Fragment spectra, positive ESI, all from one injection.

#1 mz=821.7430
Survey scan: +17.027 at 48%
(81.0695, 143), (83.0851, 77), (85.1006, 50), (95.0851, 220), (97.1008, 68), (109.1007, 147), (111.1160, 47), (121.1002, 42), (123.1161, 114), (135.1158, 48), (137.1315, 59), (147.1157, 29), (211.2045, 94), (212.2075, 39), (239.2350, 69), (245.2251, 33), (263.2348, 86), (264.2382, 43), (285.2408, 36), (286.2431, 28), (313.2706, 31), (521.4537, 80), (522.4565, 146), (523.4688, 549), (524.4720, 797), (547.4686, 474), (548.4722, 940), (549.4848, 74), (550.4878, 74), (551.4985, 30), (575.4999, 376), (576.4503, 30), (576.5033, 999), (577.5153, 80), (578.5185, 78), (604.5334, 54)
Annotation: Best ion formula, uncertain: C51H98NO6+. Elutes at 14.9 min. Energy setting: 27.

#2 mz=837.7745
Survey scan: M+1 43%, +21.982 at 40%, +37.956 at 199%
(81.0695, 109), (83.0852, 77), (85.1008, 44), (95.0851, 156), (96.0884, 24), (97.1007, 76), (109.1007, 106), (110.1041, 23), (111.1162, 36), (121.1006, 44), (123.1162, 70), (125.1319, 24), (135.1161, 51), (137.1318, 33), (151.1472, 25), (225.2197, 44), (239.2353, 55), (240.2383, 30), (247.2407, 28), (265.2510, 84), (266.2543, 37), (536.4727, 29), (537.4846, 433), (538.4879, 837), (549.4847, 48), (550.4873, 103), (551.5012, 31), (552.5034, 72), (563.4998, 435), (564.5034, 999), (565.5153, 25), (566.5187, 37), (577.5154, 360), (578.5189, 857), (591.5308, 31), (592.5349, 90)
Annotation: Best ion formula, uncertain: C52H102NO6+. Elutes at 14.9 min. Energy setting: 27.

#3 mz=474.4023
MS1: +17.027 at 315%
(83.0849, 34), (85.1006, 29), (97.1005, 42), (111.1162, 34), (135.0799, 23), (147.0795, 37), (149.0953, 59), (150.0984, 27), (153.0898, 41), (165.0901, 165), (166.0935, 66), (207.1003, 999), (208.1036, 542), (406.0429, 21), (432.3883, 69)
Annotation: [M+H]+ of C31H52O3; a weak lead is alpha-TOCHOPHERYL ACETATE, CC(=O)Oc1c(C)c(C)c2c(c1C)CCC(C)(CCCC(C)CCCC(C)CCCC(C)C)O2 or something close to it. Likely class: Prenol lipids. The selected precursor is its M+1 isotope peak. Elutes at 14.9 min. Energy setting: 27.

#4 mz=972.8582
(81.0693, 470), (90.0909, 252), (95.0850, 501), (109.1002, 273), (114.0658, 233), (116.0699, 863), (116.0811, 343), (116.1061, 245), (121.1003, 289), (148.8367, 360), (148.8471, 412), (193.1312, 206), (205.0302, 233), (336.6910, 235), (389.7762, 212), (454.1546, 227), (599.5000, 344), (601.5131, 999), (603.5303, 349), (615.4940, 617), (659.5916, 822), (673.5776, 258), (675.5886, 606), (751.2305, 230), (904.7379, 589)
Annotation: Composition C61H114NO7+; not identified further. Likely class: Glycerolipids. A better scan would help confirm this. Elutes at 14.9 min. Energy setting: 27.

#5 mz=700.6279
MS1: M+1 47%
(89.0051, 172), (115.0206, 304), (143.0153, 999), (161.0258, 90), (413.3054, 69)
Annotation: Candidate ion formulas, none certain: C42H86NO4S+ (90% of fragment height). Elutes at 15.0 min. Energy setting: 27.

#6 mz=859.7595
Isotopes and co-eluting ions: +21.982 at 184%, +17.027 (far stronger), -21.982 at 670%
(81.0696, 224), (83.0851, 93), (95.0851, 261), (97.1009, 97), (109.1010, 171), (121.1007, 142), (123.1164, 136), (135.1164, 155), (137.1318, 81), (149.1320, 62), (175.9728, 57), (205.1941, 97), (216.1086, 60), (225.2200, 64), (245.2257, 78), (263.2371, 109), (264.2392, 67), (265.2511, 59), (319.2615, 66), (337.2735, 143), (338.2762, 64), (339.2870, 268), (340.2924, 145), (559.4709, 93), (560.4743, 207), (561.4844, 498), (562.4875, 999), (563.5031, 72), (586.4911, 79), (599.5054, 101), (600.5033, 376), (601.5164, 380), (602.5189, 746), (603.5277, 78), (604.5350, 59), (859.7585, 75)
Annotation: Best ion formula, uncertain: C54H100NO6+. Elutes at 15.0 min. Energy setting: 27.

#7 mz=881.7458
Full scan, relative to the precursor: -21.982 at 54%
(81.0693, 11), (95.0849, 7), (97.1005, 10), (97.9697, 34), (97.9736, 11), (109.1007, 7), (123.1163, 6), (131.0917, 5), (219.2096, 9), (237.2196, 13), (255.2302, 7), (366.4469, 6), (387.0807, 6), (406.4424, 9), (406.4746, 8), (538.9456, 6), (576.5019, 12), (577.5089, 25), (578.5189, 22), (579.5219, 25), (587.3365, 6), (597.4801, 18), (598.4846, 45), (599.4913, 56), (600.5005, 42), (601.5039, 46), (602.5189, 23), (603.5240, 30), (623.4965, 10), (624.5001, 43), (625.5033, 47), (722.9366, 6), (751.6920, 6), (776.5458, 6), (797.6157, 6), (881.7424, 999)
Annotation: Best ion formula, uncertain: C55H100NaO6+. The selected precursor is its M+2 isotope peak. Elutes at 15.0 min. Energy setting: 27.

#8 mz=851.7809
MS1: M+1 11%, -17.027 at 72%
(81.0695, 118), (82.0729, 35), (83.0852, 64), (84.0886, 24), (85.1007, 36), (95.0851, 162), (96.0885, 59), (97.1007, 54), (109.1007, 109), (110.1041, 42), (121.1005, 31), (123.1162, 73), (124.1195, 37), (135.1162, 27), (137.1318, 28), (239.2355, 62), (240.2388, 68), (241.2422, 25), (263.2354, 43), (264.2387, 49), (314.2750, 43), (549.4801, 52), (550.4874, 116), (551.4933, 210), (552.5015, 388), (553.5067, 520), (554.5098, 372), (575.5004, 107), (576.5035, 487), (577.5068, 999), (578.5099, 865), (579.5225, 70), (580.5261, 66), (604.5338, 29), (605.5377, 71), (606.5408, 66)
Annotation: Best ion formula, uncertain: C52H103N2O6+. Another ion of the same compound would help confirm this. Elutes at 15.0 min. Energy setting: 27.

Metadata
Organism: Helicoverpa armigera
Acquired on: Thermo Fusion Tribrid Orbitrap
Study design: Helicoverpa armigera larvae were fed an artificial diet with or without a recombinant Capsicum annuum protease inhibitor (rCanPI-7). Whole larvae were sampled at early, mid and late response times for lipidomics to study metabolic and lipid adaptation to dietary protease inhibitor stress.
Sample: material: whole larvae; treatment: artificial diet with rCanPI-7 protease inhibitor; time: mid response (12-24 h); medium: artificial diet; method: positive mode
Project: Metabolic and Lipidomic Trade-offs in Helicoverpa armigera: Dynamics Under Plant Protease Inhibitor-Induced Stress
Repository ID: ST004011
